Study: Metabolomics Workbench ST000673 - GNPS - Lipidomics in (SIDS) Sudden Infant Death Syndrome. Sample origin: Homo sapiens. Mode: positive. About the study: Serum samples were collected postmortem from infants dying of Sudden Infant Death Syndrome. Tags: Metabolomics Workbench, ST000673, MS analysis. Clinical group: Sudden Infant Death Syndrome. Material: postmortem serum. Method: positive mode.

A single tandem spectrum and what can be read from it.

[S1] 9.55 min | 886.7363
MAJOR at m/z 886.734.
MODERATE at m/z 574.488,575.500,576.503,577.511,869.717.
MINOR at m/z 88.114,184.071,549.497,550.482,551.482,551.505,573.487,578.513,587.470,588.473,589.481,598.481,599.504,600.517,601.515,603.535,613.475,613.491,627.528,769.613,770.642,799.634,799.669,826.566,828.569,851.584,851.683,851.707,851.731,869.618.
Tentative composition C55H98NO7+. The selected precursor is its M+2 isotope peak.
